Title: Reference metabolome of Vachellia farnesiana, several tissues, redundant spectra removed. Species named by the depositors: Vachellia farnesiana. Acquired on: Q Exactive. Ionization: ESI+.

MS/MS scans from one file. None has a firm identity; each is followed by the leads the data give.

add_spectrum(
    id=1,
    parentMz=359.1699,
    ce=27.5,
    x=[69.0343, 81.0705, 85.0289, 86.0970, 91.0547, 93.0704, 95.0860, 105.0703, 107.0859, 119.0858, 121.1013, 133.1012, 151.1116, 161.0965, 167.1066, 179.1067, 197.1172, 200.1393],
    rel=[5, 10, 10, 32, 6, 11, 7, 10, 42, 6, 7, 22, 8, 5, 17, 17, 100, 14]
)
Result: Mass differences fit C6H10O5 to 197.1172, C6H12O6 to 179.1067. Fragments with one fitting formula: 151.1116 C10H15O+, 133.1012 C10H13+, 121.1013 C9H13+, 119.0858 C9H11+, 107.0859 C8H11+, 105.0703 C8H9+, 95.0860 C7H11+, 93.0704 C7H9+, 91.0547 C7H7+, 86.0970 C5H12N+, 85.0289 C4H5O2+. Commonly read as 86.0970 (leucine or isoleucine immonium), though other structures fit. No formula scored well. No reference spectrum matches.

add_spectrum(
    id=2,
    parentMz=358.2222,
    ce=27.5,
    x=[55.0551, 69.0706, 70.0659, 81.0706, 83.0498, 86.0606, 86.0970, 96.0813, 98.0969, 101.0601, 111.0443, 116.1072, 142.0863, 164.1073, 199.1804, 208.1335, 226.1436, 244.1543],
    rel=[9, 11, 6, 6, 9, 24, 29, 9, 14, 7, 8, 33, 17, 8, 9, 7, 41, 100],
    assignment=["C4H7+", "C5H9+", "C4H8N+", "C6H9+", "C5H7O+", "C4H8NO+", "C5H12N+", "C6H10N+", "C6H12N+", "C5H9O2+", "C6H7O2+", "C6H14NO+", "C7H12NO2+", "C10H14NO+", "", "C12H18NO2+", "C12H20NO3+", "C12H22NO4+"]
)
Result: C18H32NO6+; most likely C18H31NO6 as [M+H]+. No structure assigned.

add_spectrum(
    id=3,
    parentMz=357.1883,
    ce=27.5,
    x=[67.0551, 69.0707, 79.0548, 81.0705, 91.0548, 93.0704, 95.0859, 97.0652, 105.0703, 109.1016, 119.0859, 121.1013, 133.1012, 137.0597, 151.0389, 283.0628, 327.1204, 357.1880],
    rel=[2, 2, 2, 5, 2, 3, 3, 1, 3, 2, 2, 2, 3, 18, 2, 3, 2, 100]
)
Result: Fragments with one fitting formula: 133.1012 C10H13+, 121.1013 C9H13+, 119.0859 C9H11+, 109.1016 C8H13+, 105.0703 C8H9+, 97.0652 C6H9O+, 95.0859 C7H11+, 93.0704 C7H9+. Formula candidates: C22H29O2S+, score 0.34; C16H30NaO7+, score 0.10. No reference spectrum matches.

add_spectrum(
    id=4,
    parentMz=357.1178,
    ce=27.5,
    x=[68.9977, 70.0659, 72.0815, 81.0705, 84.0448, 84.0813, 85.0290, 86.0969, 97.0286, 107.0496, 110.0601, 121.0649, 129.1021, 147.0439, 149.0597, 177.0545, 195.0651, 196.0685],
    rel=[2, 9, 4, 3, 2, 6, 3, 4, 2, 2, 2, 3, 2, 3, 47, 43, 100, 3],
    assignment=["", "", "", "", "", "", "", "", "", "", "", "", "", "", "C9H9O2+", "C10H9O3+", "C10H11O4+", ""]
)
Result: [M+H]+ of C16H20O9; a weak lead is Gentiopicroside, C=CC1C2=CCOC(=O)C2=COC1OC1OC(CO)C(O)C(O)C1O or something close to it. Likely class: Organooxygen compounds.
Chance of each structure for C16H20O9 [M+H]+: 0.46 Gentiopicroside, C=CC1C2=CCOC(=O)C2=COC1OC1OC(CO)C(O)C(O)C1O; 0.54 other

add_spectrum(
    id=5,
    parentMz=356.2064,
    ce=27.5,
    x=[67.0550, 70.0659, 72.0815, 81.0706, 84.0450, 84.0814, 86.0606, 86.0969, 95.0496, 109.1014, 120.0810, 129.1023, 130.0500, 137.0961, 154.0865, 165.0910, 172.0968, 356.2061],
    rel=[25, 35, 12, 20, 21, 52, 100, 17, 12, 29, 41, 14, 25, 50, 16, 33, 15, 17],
    assignment=["C5H7+", "C4H8N+", "C4H10N+", "C6H9+", "C4H6NO+", "C5H10N+", "C4H8NO+", "C5H12N+", "C6H7O+", "C8H13+", "C8H10N+", "", "C5H8NO3+", "C9H13O+", "C8H12NO2+", "C10H13O2+", "C8H14NO3+", "C18H30NO6+ (precursor)"]
)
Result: Ion formula probably C18H30NO6+.

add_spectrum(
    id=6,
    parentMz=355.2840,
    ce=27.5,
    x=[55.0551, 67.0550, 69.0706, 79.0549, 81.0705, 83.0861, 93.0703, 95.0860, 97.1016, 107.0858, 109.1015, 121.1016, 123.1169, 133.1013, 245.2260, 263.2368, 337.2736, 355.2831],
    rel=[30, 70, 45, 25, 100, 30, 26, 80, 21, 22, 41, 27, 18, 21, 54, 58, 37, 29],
    assignment=["C4H7+", "C5H7+", "C5H9+", "C6H7+", "C6H9+", "C6H11+", "C7H9+", "C7H11+", "C7H13+", "C8H11+", "C8H13+", "C9H13+", "C9H15+", "C10H13+", "C18H29+", "C18H31O+", "C21H37O3+", "C21H39O4+ (precursor)"]
)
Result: C21H39O4+; most likely C21H38O4 as [M+H]+. No structure assigned.

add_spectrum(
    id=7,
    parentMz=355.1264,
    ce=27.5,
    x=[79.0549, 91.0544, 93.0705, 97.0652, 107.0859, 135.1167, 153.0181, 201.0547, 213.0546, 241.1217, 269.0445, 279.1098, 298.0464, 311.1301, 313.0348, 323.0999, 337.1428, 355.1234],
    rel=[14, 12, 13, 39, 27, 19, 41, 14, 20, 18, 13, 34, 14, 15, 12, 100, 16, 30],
    assignment=["C6H7+", "C7H7+", "C7H9+", "C6H9O+", "C8H11+", "C10H15+", "C7H5O4+", "C12H9O3+", "C13H9O3+", "C16H17O2+", "", "C15H16N2NaO2+", "", "", "", "C16H16N2NaO4+", "", "C17H20N2NaO5+ (precursor)"]
)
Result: Ion formula probably C17H20N2NaO5+.

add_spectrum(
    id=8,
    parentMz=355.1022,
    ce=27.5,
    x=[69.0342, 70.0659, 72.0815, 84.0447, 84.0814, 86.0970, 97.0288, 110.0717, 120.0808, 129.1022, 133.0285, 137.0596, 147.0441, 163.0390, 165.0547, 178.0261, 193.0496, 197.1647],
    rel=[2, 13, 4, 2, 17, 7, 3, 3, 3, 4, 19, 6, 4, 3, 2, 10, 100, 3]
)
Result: Mass differences fit C6H10O5 to 193.0496. Fragments with one fitting formula: 86.0970 C5H12N+. No formula scored well. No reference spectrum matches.

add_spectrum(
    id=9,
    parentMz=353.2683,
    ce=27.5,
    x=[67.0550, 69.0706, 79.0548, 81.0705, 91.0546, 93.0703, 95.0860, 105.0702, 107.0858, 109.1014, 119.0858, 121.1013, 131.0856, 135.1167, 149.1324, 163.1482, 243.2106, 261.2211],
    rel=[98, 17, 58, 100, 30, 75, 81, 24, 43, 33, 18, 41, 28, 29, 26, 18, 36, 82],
    assignment=["C5H7+", "C5H9+", "C6H7+", "C6H9+", "C7H7+", "C7H9+", "C7H11+", "C8H9+", "C8H11+", "C8H13+", "C9H11+", "C9H13+", "C10H11+", "C10H15+", "C11H17+", "C12H19+", "C18H27+", "C18H29O+"]
)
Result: A weak lead: MG 18:3, C21H36O4, [M+H]+.

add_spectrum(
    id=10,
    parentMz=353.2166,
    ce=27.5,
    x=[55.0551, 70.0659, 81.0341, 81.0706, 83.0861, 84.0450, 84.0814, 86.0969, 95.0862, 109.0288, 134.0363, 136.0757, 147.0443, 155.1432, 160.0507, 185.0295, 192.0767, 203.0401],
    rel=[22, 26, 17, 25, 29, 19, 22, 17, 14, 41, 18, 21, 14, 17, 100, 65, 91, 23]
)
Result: Fragments with one fitting formula: 155.1432 C10H19O+, 136.0757 C8H10NO+, 109.0288 C6H5O2+, 86.0969 C5H12N+. Commonly read as 136.0757 (tyrosine immonium), 86.0969 (leucine or isoleucine immonium), though other structures fit. No formula scored well. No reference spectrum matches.

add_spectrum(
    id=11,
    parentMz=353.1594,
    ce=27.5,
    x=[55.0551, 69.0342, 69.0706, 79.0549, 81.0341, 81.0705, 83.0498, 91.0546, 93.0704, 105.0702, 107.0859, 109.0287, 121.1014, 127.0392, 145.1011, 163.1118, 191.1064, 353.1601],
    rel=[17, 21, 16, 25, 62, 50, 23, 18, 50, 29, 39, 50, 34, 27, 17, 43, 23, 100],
    assignment=["C4H7+", "C4H5O+", "C5H9+", "C6H7+", "C5H5O+", "C6H9+", "C5H7O+", "C7H7+", "C7H9+", "C8H9+", "C8H11+", "C6H5O2+", "C9H13+", "C6H7O3+", "C11H13+", "C11H15O+", "C12H15O2+", "C18H25O7+ (precursor)"]
)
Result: C18H25O7+; most likely C18H24O7 as [M+H]+. No structure assigned.

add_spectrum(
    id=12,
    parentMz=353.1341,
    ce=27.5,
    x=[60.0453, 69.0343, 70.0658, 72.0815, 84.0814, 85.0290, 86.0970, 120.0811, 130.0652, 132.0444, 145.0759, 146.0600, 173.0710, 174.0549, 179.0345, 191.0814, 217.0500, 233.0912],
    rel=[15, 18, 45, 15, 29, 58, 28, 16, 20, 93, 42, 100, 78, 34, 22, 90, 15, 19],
    assignment=["C2H6NO+", "C4H5O+", "C4H8N+", "C4H10N+", "C5H10N+", "C4H5O2+", "C5H12N+", "C8H10N+", "C9H8N+", "C8H6NO+", "C9H9N2+", "C9H8NO+", "C10H9N2O+", "C10H8NO2+", "C9H7O4+", "C10H11N2O2+", "C12H9O4+", ""]
)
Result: C16H21N2O7+; most likely C16H20N2O7 as [M+H]+. No structure assigned.

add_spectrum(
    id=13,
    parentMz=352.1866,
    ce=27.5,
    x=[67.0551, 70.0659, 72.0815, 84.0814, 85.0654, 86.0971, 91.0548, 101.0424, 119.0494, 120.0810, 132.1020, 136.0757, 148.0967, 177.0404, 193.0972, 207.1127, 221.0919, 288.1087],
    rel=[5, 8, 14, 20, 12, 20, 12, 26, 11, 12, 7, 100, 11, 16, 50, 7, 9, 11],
    assignment=["C5H7+", "C4H8N+", "C4H10N+", "C5H10N+", "C5H9O+", "C5H12N+", "C7H7+", "", "C8H7O+", "C8H10N+", "C6H14NO2+", "C8H10NO+", "C6H14NO3+", "", "C10H13N2O2+", "C11H15N2O2+", "C11H13N2O3+", ""]
)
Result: C17H26N3O5+; most likely C17H25N3O5 as [M+H]+. No structure assigned.
Chance of each structure for C17H25N3O5 [M+H]+: 0.15 Gly-Tyr-Leu, CC(C)CC(NC(=O)C(Cc1ccc(O)cc1)NC(=O)CN)C(=O)O; 0.14 Gly-Tyr-Ile, CCC(C)C(NC(=O)C(Cc1ccc(O)cc1)NC(=O)CN)C(=O)O; 0.06 Tyr-Gly-Ile, CCC(C)C(NC(=O)CNC(=O)C(N)Cc1ccc(O)cc1)C(=O)O; 0.05 Tyr-Ala-Val, CC(NC(=O)C(N)Cc1ccc(O)cc1)C(=O)NC(C(=O)O)C(C)C; 0.04 Tyr-Gly-Leu, CC(C)CC(NC(=O)CNC(=O)C(N)Cc1ccc(O)cc1)C(=O)O; 0.56 other

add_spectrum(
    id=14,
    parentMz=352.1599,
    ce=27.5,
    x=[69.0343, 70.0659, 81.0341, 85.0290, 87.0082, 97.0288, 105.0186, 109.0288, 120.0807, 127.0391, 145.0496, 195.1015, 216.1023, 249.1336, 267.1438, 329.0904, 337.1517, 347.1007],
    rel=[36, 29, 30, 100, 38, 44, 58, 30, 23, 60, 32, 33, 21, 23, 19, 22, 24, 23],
    assignment=["C4H5O+", "C4H8N+", "C5H5O+", "C4H5O2+", "C3H3O3+", "C5H5O2+", "C3H5O4+", "C6H5O2+", "C8H10N+", "C6H7O3+", "C6H9O4+", "C11H15O3+", "C13H14NO2+", "C11H21O6+", "C11H23O7+", "", "", ""]
)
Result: Ion formula probably C14H26NO9+.
Chance of each structure for C14H25NO9 [M+H]+: 0.14 COC1OC(COC(=O)CNC(=O)OC(C)(C)C)C(O)C(O)C1O; 0.04 CC(NC(=O)OC(C)(C)C)C(=O)OCC1OC(O)C(O)C(O)C1O; 0.82 other

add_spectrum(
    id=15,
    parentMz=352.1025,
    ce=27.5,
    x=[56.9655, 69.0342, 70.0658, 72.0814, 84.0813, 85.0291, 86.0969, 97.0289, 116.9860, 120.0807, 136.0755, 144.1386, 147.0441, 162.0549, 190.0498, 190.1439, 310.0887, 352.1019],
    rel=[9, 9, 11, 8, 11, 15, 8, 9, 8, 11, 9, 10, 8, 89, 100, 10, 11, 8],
    assignment=["", "C4H5O+", "C4H8N+", "C4H10N+", "C5H10N+", "C4H5O2+", "C5H12N+", "C5H5O2+", "", "C8H10N+", "C8H10NO+", "", "C9H7O2+", "C9H8NO2+", "C10H8NO3+", "", "", "C16H18NO8+ (precursor)"]
)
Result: C16H18NO8+; most likely C16H17NO8 as [M+H]+. No structure assigned.

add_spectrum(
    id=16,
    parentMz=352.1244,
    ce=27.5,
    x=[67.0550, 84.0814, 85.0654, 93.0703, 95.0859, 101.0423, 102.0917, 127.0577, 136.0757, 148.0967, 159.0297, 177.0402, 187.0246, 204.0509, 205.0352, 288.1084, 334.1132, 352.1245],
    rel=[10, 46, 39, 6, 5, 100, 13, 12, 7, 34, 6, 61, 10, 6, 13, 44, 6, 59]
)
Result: Mass differences fit CH2O2 + H2O to 288.1084. Fragments with one fitting formula: 148.0967 C6H14NO3+, 136.0757 C8H10NO+, 102.0917 C5H12NO+, 95.0859 C7H11+, 93.0703 C7H9+, 85.0654 C5H9O+, 84.0814 C5H10N+. Commonly read as 84.0814 (lysine or pipecolate immonium), though other structures fit. No formula scored well. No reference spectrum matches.

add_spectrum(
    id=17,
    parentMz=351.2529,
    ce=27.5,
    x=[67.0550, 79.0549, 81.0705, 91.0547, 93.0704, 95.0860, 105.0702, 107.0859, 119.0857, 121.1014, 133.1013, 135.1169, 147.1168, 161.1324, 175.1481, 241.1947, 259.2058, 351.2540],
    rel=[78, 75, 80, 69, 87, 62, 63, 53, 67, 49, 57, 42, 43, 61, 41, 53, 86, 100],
    assignment=["C5H7+", "C6H7+", "C6H9+", "C7H7+", "C7H9+", "C7H11+", "C8H9+", "C8H11+", "C9H11+", "C9H13+", "C10H13+", "C10H15+", "C11H15+", "C12H17+", "C13H19+", "C18H25+", "C18H27O+", "C21H35O4+ (precursor)"]
)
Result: C21H35O4+; most likely C21H34O4 as [M+H]+. No structure assigned.

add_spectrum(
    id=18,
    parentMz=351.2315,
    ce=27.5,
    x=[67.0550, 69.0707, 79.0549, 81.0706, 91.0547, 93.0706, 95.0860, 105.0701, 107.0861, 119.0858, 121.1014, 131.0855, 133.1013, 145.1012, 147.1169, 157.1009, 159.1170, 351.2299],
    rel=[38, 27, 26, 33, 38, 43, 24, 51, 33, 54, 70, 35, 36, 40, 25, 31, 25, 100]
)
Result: Formula candidates: C24H31O2+, score 0.93. If C24H31O2+: fragments: 159.1170 C12H15+, 157.1009 C12H13+, 147.1169 C11H15+, 145.1012 C11H13+, 133.1013 C10H13+, 131.0855 C10H11+, 121.1014 C9H13+, 119.0858 C9H11+, 107.0861 C8H11+, 105.0701 C8H9+, 95.0860 C7H11+, 93.0706 C7H9+, 91.0547 C7H7+, 81.0706 C6H9+, 79.0549 C6H7+, 69.0707 C5H9+, 67.0550 C5H7+. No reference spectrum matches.

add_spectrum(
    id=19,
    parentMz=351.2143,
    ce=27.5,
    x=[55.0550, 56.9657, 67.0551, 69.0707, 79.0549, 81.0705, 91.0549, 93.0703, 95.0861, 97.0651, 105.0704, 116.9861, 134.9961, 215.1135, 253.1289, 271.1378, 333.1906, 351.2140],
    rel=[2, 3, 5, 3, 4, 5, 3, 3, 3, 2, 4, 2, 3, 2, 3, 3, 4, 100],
    assignment=["C4H7+", "", "C5H7+", "C5H9+", "C6H7+", "C6H9+", "C7H7+", "C7H9+", "C7H11+", "C6H9O+", "C8H9+", "", "", "", "", "", "", "C18H32NaO5+ (precursor)"]
)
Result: Ion formula probably C18H32NaO5+. This spectrum alone may not be enough to confirm it.

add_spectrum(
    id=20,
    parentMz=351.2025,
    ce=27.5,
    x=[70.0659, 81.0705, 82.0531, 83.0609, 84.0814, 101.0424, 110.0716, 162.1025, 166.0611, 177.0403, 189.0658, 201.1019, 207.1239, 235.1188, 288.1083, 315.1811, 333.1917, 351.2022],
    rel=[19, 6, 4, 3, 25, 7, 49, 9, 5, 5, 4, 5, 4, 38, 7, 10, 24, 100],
    assignment=["C4H8N+", "C6H9+", "", "C4H7N2+", "C5H10N+", "", "C5H8N3+", "C9H12N3+", "C7H8N3O2+", "C7H5N4O2+", "C10H9N2O2+", "C12H13N2O+", "C10H15N4O+", "C11H15N4O2+", "", "C17H23N4O2+", "C17H25N4O3+", "C17H27N4O4+ (precursor)"]
)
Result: C17H27N4O4+; most likely C17H26N4O4 as [M+H]+. No structure assigned.

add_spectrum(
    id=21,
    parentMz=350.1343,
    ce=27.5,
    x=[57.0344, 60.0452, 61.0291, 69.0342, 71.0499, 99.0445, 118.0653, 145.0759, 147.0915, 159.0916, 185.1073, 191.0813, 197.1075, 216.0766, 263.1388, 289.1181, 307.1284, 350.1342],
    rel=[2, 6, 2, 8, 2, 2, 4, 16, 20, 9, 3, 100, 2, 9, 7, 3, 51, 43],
    assignment=["", "C2H6NO+", "", "C4H5O+", "", "", "", "C9H9N2+", "C9H11N2+", "C10H11N2+", "", "C10H11N2O2+", "", "C11H10N3O2+", "C14H19N2O3+", "", "C15H19N2O5+", "C16H20N3O6+ (precursor)"]
)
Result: C16H20N3O6+; most likely C16H19N3O6 as [M+H]+. No structure assigned.

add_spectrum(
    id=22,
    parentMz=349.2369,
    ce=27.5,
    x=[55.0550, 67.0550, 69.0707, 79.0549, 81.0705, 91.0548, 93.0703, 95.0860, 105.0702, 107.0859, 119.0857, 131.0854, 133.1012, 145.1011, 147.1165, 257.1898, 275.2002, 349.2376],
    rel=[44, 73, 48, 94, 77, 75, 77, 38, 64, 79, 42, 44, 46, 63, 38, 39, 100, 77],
    assignment=["C4H7+", "C5H7+", "C5H9+", "C6H7+", "C6H9+", "C7H7+", "C7H9+", "C7H11+", "C8H9+", "C8H11+", "C9H11+", "C10H11+", "C10H13+", "C11H13+", "C11H15+", "C18H25O+", "C18H27O2+", "C21H33O4+ (precursor)"]
)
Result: A weak lead: MG 18:4;O, C21H34O5, [M+H-H2O]+.

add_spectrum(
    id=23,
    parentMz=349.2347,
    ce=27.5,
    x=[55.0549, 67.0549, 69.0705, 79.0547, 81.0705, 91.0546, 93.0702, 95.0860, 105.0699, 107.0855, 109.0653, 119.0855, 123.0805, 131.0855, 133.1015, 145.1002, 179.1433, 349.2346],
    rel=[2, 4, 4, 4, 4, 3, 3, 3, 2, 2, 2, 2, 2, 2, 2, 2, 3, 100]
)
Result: Fragments with one fitting formula: 133.1015 C10H13+, 131.0855 C10H11+, 123.0805 C8H11O+, 119.0855 C9H11+, 109.0653 C7H9O+, 107.0855 C8H11+, 105.0699 C8H9+, 95.0860 C7H11+, 93.0702 C7H9+, 91.0546 C7H7+, 79.0547 C6H7+. Commonly read as 91.0546 (benzyl or tropylium), though other structures fit. No formula scored well. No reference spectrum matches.

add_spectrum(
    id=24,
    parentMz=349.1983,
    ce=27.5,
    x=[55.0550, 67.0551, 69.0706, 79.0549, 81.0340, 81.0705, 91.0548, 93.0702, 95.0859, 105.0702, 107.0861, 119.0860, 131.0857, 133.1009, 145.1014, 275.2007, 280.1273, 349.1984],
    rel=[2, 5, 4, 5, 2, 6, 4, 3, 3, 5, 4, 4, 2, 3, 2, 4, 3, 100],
    assignment=["C4H7+", "C5H7+", "C5H9+", "C6H7+", "C5H5O+", "C6H9+", "C7H7+", "C7H9+", "C7H11+", "C8H9+", "C8H11+", "C9H11+", "C10H11+", "C10H13+", "C11H13+", "C18H27O2+", "", "C18H30NaO5+ (precursor)"]
)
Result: C18H30NaO5+; most likely C18H30O5 as [M+Na]+. No structure assigned.

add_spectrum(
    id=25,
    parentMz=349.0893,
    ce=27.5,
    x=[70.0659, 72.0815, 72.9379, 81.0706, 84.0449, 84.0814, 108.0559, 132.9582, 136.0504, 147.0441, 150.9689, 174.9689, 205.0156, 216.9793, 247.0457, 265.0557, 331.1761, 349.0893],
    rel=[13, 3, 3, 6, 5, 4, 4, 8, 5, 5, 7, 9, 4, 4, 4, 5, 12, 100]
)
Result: Fragments with one fitting formula: 108.0559 C5H6N3+, 84.0449 C4H6NO+. Commonly read as 84.0449 (glutamate or glutamine fragment), though other structures fit. No formula scored well. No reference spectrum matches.
